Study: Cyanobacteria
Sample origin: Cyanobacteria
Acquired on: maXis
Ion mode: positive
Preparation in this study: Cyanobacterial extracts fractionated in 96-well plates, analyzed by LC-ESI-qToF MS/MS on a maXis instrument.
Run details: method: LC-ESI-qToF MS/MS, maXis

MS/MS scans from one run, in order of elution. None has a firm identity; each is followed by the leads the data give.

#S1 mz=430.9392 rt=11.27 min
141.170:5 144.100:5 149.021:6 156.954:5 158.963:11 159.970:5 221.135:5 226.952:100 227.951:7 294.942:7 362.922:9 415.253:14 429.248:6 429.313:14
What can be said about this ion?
Reads as inorganic or metal-containing ion. A better scan would help confirm this.

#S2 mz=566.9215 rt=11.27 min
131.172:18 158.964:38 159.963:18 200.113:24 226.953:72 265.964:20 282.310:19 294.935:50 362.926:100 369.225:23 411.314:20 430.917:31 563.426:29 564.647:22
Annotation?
Reads as inorganic or metal-containing ion. A better scan would help confirm this.

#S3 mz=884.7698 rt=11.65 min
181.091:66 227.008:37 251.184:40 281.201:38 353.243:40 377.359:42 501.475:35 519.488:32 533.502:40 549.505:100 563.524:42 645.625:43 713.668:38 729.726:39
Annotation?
Best ion formula, uncertain: C56H102NO6+.
Fragment ions: 729.726 C53H93+ (C3H9NO6 lost); 713.668 C44H89O6+ (C12H13N lost); 645.625 C43H81O3+; 563.524 C40H67O+; 549.505 C39H65O+; 533.502 C39H65+; 519.488 C38H63+; 353.243 C24H33O2+; 251.184 C12H27O5+
